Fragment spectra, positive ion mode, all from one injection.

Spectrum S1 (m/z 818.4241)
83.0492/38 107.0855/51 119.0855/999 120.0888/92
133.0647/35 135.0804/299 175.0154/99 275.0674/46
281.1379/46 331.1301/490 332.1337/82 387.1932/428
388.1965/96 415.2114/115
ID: Small ions: 119.0855 C9H11+, 107.0855 C8H11+. Eluted at 313 s.

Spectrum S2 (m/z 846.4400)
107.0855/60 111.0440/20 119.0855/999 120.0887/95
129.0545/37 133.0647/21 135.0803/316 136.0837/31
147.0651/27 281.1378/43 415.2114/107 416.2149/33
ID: Small ions: 119.0855 C9H11+, 107.0855 C8H11+. Eluted at 314 s.

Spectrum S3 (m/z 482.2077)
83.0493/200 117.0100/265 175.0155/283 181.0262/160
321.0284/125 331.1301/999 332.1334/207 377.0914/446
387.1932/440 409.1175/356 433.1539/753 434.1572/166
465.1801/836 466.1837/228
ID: Best ion formula, uncertain: C20H38NO8P2+. Estimated probability 0.72. Eluted at 315 s.
Peak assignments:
465.1801 = C20H35O8P2+ (loss of NH3)
433.1539 = C19H31O7P2+ (loss of CH7NO)
409.1175 = C16H27O8P2+ (loss of C4H11N)
181.0262 = C5H10O5P+
175.0155 = C6H8O4P+
83.0493 = C5H7O+

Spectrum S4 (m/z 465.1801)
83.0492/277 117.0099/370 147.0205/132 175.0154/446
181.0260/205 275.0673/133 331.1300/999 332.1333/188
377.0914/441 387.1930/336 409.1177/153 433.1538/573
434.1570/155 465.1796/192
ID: Best ion formula, uncertain: C20H35O8P2+. Another ion of the same compound would help confirm this. Estimated probability 0.70. Eluted at 316 s.
Peak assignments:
465.1796 = precursor
433.1538 = C19H31O7P2+ (loss of CH4O)
409.1177 = C16H27O8P2+ (loss of C4H8)
377.0914 = C15H23O7P2+ (loss of C5H12O)
181.0260 = C5H10O5P+
175.0154 = C6H8O4P+
147.0205 = C5H8O3P+
83.0492 = C5H7O+

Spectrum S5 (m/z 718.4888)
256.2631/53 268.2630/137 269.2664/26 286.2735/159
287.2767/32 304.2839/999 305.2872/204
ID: Tentative formulas, best first: C41H68NO9+, score 0.58. The first would be C41H67NO9 as [M+H]+. Assuming C41H68NO9+: assigned ions: 304.2839 C17H38NO3+, 286.2735 C17H36NO2+, 268.2630 C17H34NO+, 256.2631 C16H34NO+. Eluted at 316 s.

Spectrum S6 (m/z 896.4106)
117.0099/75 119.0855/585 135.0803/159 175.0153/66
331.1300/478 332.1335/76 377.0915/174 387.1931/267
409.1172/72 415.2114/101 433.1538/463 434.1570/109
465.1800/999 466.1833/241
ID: Small ions: 119.0855 C9H11+. Eluted at 317 s.

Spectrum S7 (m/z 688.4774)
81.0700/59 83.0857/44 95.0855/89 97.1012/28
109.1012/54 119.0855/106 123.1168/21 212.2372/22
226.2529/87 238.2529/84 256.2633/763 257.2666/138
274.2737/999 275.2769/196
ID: Tentative formulas, best first: C40H66NO8+, score 0.64. The first would be C40H65NO8 as [M+H]+. Assuming C40H66NO8+: assigned ions: 274.2737 C16H36NO2+, 256.2633 C16H34NO+, 238.2529 C16H32N+, 226.2529 C15H32N+, 119.0855 C9H11+, 109.1012 C8H13+, 95.0855 C7H11+, 83.0857 C6H11+, 81.0700 C6H9+. Eluted at 318 s.

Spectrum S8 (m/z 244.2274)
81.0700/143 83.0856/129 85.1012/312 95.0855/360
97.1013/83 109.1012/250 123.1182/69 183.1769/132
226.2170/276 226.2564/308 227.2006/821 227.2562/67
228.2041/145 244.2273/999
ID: [M+H]+ of C14H29NO2; a weak lead is N-lauroylethanolamine, CCCCCCCCCCCC(=O)NCCO or something close to it. Likely class: Organonitrogen compounds. Estimated probability 0.52. Eluted at 323 s.
Ranked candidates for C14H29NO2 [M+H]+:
N-lauroylethanolamine, CCCCCCCCCCCC(=O)NCCO 52%
N-(3-hydroxypropyl)undecanamide, CCCCCCCCCCC(=O)NCCCO 11%
2-aminoethyl dodecanoate, CCCCCCCCCCCC(=O)OCCN 5%
something else 32%
Peak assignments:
244.2273 = precursor
227.2006 = C14H27O2+ (loss of NH3)
226.2170 = C14H28NO+ (loss of H2O)
109.1012 = C8H13+
97.1013 = C7H13+
95.0855 = C7H11+
85.1012 = C6H13+
83.0856 = C6H11+
81.0700 = C6H9+

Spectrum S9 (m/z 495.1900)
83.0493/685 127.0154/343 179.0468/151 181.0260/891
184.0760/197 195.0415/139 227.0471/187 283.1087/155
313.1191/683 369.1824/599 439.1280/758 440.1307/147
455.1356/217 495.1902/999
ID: Mass differences fit C4H8 to 439.1280. Small ions: 83.0493 C5H7O+. Eluted at 325 s.

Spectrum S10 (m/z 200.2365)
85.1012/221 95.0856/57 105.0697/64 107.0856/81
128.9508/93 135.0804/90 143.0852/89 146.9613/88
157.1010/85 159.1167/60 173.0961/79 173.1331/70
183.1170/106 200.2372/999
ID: Best ion formula, uncertain: C13H30N+. Eluted at 326 s.

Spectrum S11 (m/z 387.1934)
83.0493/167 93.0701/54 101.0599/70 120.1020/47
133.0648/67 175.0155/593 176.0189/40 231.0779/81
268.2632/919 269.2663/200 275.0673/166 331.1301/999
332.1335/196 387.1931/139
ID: Mass differences fit C4H8 to 331.1301. Small ions: 101.0599 C5H9O2+, 93.0701 C7H9+, 83.0493 C5H7O+. Eluted at 327 s.

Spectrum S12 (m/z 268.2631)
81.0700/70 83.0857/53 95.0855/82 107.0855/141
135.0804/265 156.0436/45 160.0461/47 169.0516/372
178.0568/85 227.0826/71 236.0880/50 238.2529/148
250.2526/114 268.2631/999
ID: Composition C17H34NO+; not identified further. A better scan would help confirm this. Eluted at 329 s.

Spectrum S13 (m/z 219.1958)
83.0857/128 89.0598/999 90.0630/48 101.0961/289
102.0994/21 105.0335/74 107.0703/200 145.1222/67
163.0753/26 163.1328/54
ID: Likely 1-[2-(2-butoxyethoxy)ethoxy]butane, CCCCOCCOCCOCCCC (C12H26O3, [M+H]+). Estimated probability 0.71. Eluted at 329 s.
Ranked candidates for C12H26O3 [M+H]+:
1-[2-(2-butoxyethoxy)ethoxy]butane, CCCCOCCOCCOCCCC 71%
something else 29%
Peak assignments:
163.1328 = C8H19O3+ (loss of C4H8)
145.1222 = C8H17O2+ (loss of C4H10O)
107.0703 = C4H11O3+
101.0961 = C6H13O+
83.0857 = C6H11+

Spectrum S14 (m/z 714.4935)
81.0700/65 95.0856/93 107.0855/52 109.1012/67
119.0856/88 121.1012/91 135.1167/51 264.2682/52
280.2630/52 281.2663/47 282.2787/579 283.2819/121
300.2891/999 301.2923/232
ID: Tentative formulas, best first: C42H68NO8+, score 0.54. The first would be C42H67NO8 as [M+H]+. Assuming C42H68NO8+: fragment formulas: 300.2891 C18H38NO2+, 282.2787 C18H36NO+, 280.2630 C18H34NO+, 264.2682 C18H34N+, 119.0856 C9H11+, 109.1012 C8H13+, 107.0855 C8H11+, 95.0856 C7H11+, 81.0700 C6H9+. Eluted at 332 s.

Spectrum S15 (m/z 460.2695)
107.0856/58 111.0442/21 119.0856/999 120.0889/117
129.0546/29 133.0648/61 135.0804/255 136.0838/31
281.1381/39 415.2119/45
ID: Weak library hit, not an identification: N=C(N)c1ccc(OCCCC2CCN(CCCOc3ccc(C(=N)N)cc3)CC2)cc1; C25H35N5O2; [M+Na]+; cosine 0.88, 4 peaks. Small ions: 135.0804 C9H11O+, 119.0856 C9H11+, 107.0856 C8H11+. Eluted at 336 s.

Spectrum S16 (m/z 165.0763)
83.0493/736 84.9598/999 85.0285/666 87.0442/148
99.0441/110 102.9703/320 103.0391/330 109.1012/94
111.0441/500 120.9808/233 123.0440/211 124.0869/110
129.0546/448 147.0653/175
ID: Ion C6H13O5+, likely [M+H]+ of C6H12O5; structure open. Estimated probability 0.83. Eluted at 338 s.
Ranked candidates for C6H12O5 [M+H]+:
Rhamnose, CC(O)C(O)C(O)C(O)C=O 11%
2-deoxyglucose, O=CCC(O)C(O)C(O)CO 8%
2,4,5,6-tetrahydroxyhexanal, O=CC(O)CC(O)C(O)CO 5%
Arabino-2-deoxyhexose, OCC1OC(O)CC(O)C1O 3%
something else 73%
Peak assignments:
147.0653 = C6H11O4+ (loss of H2O)
129.0546 = C6H9O3+ (loss of 2 H2O)
111.0441 = C6H7O2+ (loss of 3 H2O)
103.0391 = C4H7O3+ (loss of C2H6O2)
99.0441 = C5H7O2+ (loss of CH6O3)
87.0442 = C4H7O2+ (loss of C2H6O3)
85.0285 = C4H5O2+ (loss of C2H8O3)
83.0493 = C5H7O+ (loss of CH6O4)

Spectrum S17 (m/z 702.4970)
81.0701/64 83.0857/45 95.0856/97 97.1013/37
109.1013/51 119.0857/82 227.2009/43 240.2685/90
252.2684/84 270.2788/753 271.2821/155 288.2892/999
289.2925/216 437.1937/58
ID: Tentative formulas, best first: C41H68NO8+, score 0.09. Small ions: 119.0857 C9H11+, 109.1013 C8H13+, 95.0856 C7H11+, 81.0701 C6H9+. Eluted at 340 s.

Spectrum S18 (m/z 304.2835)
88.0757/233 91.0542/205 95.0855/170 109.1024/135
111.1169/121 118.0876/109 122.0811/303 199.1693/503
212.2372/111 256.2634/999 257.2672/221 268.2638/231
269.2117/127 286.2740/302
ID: Tentative formulas, best first: C17H38NO3+, score 0.74. The first would be C17H37NO3 as [M+H]+. Assuming C17H38NO3+: main product ions: 286.2740 C17H36NO2+, 268.2638 C17H34NO+, 256.2634 C16H34NO+, 212.2372 C14H30N+, 122.0811 C4H12NO3+, 111.1169 C8H15+, 95.0855 C7H11+, 91.0542 C7H7+, 88.0757 C4H10NO+. Mass differences fit H2O to 286.2740. Eluted at 340 s.

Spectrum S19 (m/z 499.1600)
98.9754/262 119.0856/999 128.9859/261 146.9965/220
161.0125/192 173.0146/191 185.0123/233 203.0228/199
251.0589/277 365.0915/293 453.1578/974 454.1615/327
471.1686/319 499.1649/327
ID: Likely metal adduct ion. Estimated probability 0.62. Eluted at 340 s.

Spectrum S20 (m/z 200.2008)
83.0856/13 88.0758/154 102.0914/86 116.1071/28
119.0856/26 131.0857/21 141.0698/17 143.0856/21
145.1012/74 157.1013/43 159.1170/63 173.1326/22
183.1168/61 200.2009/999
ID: Ion C12H26NO+, likely [M+H]+ of C12H25NO; structure open. Eluted at 342 s.

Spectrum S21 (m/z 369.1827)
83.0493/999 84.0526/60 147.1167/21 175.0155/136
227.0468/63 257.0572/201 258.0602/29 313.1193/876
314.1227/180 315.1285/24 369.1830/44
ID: Best ion formula, uncertain: C19H30O5P+. Estimated probability 0.67. Eluted at 343 s.
Ranked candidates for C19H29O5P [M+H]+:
CC(C)(C)c1ccc(OP2(=O)OCC3(COC3)CO2)c(C(C)(C)C)c1 (in silico) 14%
something else 86%
Peak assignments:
369.1830 = precursor
313.1193 = C15H22O5P+ (loss of C4H8)
257.0572 = C11H14O5P+
227.0468 = C10H12O4P+
175.0155 = C6H8O4P+
83.0493 = C5H7O+

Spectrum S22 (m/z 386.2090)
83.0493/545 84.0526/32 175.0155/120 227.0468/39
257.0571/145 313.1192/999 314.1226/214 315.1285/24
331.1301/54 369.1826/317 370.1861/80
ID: Best ion formula, uncertain: C19H33NO5P+. Estimated probability 0.64. Eluted at 344 s.
Peak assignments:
369.1826 = C19H30O5P+ (loss of NH3)
313.1192 = C15H22O5P+ (loss of C4H11N)
257.0571 = C11H14O5P+
175.0155 = C6H8O4P+
83.0493 = C5H7O+

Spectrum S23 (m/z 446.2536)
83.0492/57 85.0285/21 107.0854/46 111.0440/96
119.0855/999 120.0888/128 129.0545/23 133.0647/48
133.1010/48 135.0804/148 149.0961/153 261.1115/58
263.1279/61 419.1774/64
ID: Ion C25H36NO6+, likely [M+NH4]+ of C25H32O6; structure open. Estimated probability 0.86. Eluted at 347 s.
Ranked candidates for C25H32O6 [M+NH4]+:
Cc1ccc(C2OC(C(O)CO)C3OC(c4ccc(C)c(C)c4)OC(C)C3O2)cc1C 13%
Cc1ccc(C2OC3COC(c4ccc(C(C)C)cc4)OC3C(C(O)CO)O2)cc1C 9%
Cc1ccc(C2OCC3OC(c4ccc(C(C)C)cc4)OC(C(O)CO)C3O2)cc1C 5%
something else 73%
Peak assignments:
263.1279 = C15H19O4+
261.1115 = C15H17O4+
149.0961 = C10H13O+
135.0804 = C9H11O+
133.1010 = C10H13+
133.0647 = C9H9O+
119.0855 = C9H11+
111.0440 = C6H7O2+
107.0854 = C8H11+
83.0492 = C5H7O+

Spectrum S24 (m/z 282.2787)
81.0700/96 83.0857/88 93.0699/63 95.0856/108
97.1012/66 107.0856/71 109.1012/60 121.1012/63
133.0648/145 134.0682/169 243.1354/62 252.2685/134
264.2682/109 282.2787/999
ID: Best ion formula, uncertain: C18H36NO+. Estimated probability 0.77. Eluted at 348 s.
Peak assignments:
282.2787 = precursor
264.2682 = C18H34N+ (loss of H2O)
252.2685 = C17H34N+ (loss of CH2O)
109.1012 = C8H13+
107.0856 = C8H11+
97.1012 = C7H13+
95.0856 = C7H11+
93.0699 = C7H9+
83.0857 = C6H11+
81.0700 = C6H9+

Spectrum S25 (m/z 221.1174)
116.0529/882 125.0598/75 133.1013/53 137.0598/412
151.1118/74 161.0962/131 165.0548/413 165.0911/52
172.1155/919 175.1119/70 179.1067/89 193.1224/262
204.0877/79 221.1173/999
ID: Ion C13H17O3+, likely [M+H]+ of C13H16O3; structure open. Eluted at 351 s.

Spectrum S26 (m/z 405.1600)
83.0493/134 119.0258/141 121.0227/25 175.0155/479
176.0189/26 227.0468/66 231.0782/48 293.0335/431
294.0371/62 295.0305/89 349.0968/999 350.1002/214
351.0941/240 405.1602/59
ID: Mass differences fit C4H8 to 349.0968. Small ions: 83.0493 C5H7O+. Eluted at 354 s.

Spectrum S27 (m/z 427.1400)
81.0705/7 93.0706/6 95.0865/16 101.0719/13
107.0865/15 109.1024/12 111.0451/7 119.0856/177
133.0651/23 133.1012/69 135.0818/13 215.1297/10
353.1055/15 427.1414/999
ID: Small ions: 133.1012 C10H13+, 119.0856 C9H11+. Eluted at 355 s.

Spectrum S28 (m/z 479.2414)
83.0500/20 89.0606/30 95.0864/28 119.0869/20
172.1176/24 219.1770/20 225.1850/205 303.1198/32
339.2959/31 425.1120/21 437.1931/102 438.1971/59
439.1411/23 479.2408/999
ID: Ion C27H36NaO6+, likely [M+Na]+ of C27H36O6; structure open. Another ion of the same compound would help confirm this. Estimated probability 0.77. Eluted at 356 s.
Peak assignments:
479.2408 = precursor
437.1931 = C24H30NaO6+ (loss of C3H6)
303.1198 = C15H20NaO5+
225.1850 = C14H25O2+
95.0864 = C7H11+
83.0500 = C5H7O+

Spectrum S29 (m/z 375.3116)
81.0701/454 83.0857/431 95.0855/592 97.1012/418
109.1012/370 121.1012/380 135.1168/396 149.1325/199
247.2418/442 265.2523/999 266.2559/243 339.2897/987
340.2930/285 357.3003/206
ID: Likely the lipid MG 18:0;O (C21H42O5, [M+H]+). Estimated probability 0.85. Eluted at 357 s.
Peak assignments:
357.3003 = C21H41O4+ (loss of H2O)
339.2897 = C21H39O3+ (loss of 2 H2O)
265.2523 = C18H33O+
247.2418 = C18H31+
149.1325 = C11H17+
109.1012 = C8H13+
97.1012 = C7H13+
95.0855 = C7H11+
83.0857 = C6H11+
81.0701 = C6H9+

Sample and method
Organisms in the study include: Homo sapiens, Propionibacterium acnes
Mass spectrometer: Q Exactive
Preparation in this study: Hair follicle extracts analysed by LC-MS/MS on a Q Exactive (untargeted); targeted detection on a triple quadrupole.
Title: hair follicles propimycin detection
MassIVE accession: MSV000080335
